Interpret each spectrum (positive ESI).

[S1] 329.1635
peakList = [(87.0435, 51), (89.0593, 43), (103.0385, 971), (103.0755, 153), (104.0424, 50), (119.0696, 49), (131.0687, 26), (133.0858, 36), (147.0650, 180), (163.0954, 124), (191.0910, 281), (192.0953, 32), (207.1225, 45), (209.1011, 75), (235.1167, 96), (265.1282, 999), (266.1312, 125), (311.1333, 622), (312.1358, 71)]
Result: Fragments with one fitting formula: 103.0755 C5H11O2+, 103.0385 C4H7O3+, 87.0435 C4H7O2+. Formula: undetermined. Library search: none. Observed at 144 s.

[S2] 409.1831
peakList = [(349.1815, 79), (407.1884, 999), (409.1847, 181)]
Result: Ion formula C16H34KO9+; adduct and structure open. This ion alone may not settle the call. Much of the strong signal is not assigned to this ion. Observed at 159 s.

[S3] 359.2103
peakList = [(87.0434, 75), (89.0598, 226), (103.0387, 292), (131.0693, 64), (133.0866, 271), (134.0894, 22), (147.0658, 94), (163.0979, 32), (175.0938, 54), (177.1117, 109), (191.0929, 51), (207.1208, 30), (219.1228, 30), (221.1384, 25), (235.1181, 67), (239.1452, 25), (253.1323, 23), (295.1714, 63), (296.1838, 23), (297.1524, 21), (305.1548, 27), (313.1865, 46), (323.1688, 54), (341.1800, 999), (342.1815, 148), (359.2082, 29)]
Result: Likely magnesium adduct ion: MgC17H35O4S+. Confidence 0.81. Observed at 152 s.

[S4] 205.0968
peakList = [(90.9759, 76), (107.0747, 59), (115.0526, 36), (118.0653, 65, "C8H8N+ from *c1c[nH]c2ccccc12"), (130.0638, 40), (132.1006, 46), (134.0861, 63), (142.0626, 34), (144.0782, 93), (146.0588, 238, "C9H8NO+ (C2H5NO lost)"), (147.0639, 44), (159.0891, 44), (179.0288, 82), (188.0699, 999, "C11H10NO2+ (NH3 lost)"), (189.0764, 116), (202.9684, 38)]
Result: [M+H]+ of C11H12N2O2, probably Tryptophan, NC(Cc1c[nH]c2ccccc12)C(=O)O. Likely class: Indoles and derivatives. This scan alone may not settle the call. Confidence 0.86. Observed at 120 s.
Possible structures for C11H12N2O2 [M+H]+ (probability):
Tryptophan, NC(Cc1c[nH]c2ccccc12)C(=O)O: 86%
something else: 14%

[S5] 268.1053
peakList = [(131.0628, 64), (136.0613, 999, "C5H6N5+"), (137.0455, 655, "C5H5N4O+"), (138.1542, 64), (139.1264, 56), (151.0088, 61), (152.0132, 56), (152.0561, 223, "C5H6N5O+"), (170.9602, 56), (170.9971, 50), (172.0676, 58), (192.9099, 64), (200.0535, 66), (202.9784, 58), (263.0599, 66), (268.1013, 321, "precursor")]
Result: Tentatively Adenosine, Nc1ncnc2c1ncn2C1OC(CO)C(O)C1O or a related isomer (C10H13N5O4, [M+H]+). This scan alone may not settle the call. Confidence 0.51. Observed at 41 s.
Possible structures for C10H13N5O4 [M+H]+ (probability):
Adenosine, Nc1ncnc2c1ncn2C1OC(CO)C(O)C1O: 23%
2-(6-aminopurin-9-yl)-5-methoxyoxolane-3,4-diol, COC1OC(n2cnc3c(N)ncnc32)C(O)C1O: 6%
2-(hydroxymethyl)-5-(2-imino-1H-purin-9-yl)oxolane-3,4-diol, N=c1nc2c(c[nH]1)ncn2C1OC(CO)C(O)C1O: 3%
something else: 68%

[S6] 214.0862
peakList = [(106.9453, 58), (125.9791, 67), (126.0762, 61), (126.9935, 70), (131.0739, 97), (144.0818, 218), (154.0667, 145), (155.0685, 139), (167.0763, 245), (168.0802, 999, "C12H10N+ (CH2O2 lost)"), (169.0894, 124), (170.0281, 88), (170.0579, 73), (170.0953, 106, "C12H12N+ (CO2 lost)"), (172.0746, 124, "C11H10NO+ (C2H2O lost)"), (175.0755, 51, "C11H11O2+ (C2HN lost)"), (190.1162, 70), (196.0743, 151, "C13H10NO+ (H2O lost)"), (214.0848, 748, "precursor")]
Result: Ion C13H12NO2+, likely [M+H]+ of C13H11NO2; structure open. This scan alone may not settle the call. Confidence 0.75. Observed at 147 s.
Possible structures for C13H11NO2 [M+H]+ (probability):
2,3-dihydro-1H-cyclopenta[b]quinoline-9-carboxylic acid, O=C(O)c1c2c(nc3ccccc13)CCC2: 11%
something else: 89%

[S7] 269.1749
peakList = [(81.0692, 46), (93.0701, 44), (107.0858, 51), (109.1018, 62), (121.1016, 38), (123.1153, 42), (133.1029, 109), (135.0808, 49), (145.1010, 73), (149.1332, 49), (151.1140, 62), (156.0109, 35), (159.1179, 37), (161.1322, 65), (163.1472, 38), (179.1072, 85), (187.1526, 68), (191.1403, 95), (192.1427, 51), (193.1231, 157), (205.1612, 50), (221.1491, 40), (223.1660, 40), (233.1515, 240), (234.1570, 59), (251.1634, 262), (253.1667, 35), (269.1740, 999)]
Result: Ion formula C15H25O4+; adduct and structure open. Observed at 158 s.

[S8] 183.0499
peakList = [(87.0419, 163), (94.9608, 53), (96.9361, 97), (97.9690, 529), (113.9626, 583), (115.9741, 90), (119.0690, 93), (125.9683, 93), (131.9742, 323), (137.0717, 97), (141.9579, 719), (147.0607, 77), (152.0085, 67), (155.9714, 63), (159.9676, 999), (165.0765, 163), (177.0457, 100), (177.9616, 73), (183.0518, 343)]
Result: Ion formula probably C6H7N4O3+. This scan alone may not settle the call. Much of the strong signal is not assigned to this ion. Observed at 42 s.

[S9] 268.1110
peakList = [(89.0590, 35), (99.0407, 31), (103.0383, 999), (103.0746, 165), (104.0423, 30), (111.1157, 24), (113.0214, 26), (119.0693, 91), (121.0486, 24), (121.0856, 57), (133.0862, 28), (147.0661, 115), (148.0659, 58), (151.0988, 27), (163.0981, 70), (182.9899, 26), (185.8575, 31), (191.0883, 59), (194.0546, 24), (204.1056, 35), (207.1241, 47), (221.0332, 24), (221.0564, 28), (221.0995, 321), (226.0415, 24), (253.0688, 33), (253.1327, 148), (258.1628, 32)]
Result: Formula: undetermined. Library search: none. Observed at 133 s.

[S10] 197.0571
peakList = [(98.0120, 10), (110.9787, 7), (113.0413, 18), (117.0346, 11), (118.9214, 7), (125.0810, 7), (126.0441, 44), (130.0439, 10), (132.0473, 15), (133.0345, 27), (138.0470, 11), (139.0518, 68), (145.9744, 8), (146.0403, 47), (148.0566, 16), (155.0458, 92, "C9H8NaO+ (C2H2O lost)"), (159.0487, 53), (168.0542, 360, "C10H9NaO+•"), (169.0517, 10), (177.0480, 10), (180.0636, 11), (189.0482, 16), (192.0336, 11), (193.0249, 7), (197.0574, 999)]
Result: Ion formula probably C11H10NaO2+. This ion alone may not settle the call. Confidence 0.82. Observed at 154 s.

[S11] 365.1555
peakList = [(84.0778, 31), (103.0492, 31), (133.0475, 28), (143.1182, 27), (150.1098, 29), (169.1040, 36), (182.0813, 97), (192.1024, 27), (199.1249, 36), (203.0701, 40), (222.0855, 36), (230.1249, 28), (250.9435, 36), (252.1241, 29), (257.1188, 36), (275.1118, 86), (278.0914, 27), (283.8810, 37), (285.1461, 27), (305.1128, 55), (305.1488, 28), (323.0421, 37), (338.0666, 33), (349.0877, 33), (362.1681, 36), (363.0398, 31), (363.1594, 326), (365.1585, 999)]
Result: Fragments with one fitting formula: 143.1182 C7H15N2O+, 103.0492 C3H7N2O2+. Formula: undetermined. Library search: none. Observed at 151 s.

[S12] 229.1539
peakList = [(83.0088, 79), (86.0961, 720, "C5H12N+"), (107.0751, 85), (116.0698, 999, "C5H10NO2+"), (117.0707, 100), (128.9432, 88), (141.1071, 136), (156.0692, 94), (162.9707, 91), (181.9505, 61), (184.0897, 91), (186.9595, 88), (204.9621, 54), (211.1240, 54), (211.1636, 73), (229.1531, 826, "precursor")]
Result: Ion C11H21N2O3+, likely [M+H]+ of C11H20N2O3; structure open. This scan alone may not settle the call. Confidence 0.93. Observed at 133 s.
Possible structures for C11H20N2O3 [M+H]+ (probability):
H-Ile-Pro-OH, CCC(C)C(N)C(=O)N1CCCC1C(=O)O: 9%
Leucylproline, CC(C)CC(N)C(=O)N1CCCC1C(=O)O: 7%
something else: 84%

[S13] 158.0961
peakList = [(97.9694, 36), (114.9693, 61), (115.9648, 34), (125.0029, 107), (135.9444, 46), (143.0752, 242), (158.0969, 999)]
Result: Ion formula C11H12N+; adduct and structure open. This scan alone may not settle the call. Observed at 146 s.

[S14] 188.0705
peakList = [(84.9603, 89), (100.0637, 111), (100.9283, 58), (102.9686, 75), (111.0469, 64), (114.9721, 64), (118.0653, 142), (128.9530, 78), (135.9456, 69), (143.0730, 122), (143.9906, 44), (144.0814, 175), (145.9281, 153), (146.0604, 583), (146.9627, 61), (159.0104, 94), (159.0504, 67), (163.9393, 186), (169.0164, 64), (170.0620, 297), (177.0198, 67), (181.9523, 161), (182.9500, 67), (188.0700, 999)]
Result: Ion formula C11H10NO2+; adduct and structure open. Observed at 121 s.

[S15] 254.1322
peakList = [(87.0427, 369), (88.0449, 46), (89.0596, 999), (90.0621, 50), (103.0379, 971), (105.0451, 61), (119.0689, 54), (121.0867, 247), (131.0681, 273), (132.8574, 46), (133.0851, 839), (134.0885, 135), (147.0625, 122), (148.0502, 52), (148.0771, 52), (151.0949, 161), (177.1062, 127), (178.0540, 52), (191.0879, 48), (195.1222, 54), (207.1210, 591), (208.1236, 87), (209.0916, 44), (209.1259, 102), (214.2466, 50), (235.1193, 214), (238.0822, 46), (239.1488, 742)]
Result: Fragments with one fitting formula: 103.0379 C4H7O3+. Formula: undetermined. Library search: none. Observed at 132 s.

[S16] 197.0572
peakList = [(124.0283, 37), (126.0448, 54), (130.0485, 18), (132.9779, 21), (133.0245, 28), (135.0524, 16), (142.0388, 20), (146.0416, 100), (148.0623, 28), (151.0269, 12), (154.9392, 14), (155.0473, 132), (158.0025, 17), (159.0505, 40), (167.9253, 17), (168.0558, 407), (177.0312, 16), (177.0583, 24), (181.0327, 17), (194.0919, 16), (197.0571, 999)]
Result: Ion formula probably C11H10NaO2+. This ion alone may not settle the call. Observed at 155 s.

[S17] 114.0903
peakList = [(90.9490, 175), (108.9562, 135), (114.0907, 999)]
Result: Likely inorganic or metal-containing ion. This scan alone may not settle the call. Confidence 0.75. Observed at 121 s.

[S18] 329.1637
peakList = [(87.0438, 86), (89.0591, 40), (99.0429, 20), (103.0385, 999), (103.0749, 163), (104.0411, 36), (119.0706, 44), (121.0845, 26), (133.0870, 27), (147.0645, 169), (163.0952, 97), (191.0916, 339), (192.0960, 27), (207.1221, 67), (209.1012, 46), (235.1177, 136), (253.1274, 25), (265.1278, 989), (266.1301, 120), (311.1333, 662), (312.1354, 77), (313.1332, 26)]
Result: Fragments with one fitting formula: 103.0385 C4H7O3+, 87.0438 C4H7O2+. Formula: undetermined. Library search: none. Observed at 144 s.

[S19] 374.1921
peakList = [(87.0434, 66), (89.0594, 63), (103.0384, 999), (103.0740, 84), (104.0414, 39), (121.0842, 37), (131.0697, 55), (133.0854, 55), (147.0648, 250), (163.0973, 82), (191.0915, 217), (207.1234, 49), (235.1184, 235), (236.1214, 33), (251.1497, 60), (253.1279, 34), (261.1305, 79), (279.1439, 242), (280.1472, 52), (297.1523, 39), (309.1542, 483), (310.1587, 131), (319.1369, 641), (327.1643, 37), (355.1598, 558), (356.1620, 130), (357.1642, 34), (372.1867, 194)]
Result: Fragments with one fitting formula: 103.0384 C4H7O3+, 89.0594 C4H9O2+, 87.0434 C4H7O2+. Formula: undetermined. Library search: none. Observed at 154 s.

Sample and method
Sample origin: Homo sapiens
Mass spectrometer: maXis impact HD
Sample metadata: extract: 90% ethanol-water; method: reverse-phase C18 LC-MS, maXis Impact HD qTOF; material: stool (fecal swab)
Data set: American Gut Phase 1 - Metabolomics
Keywords: human, stool, fecal, metabolome
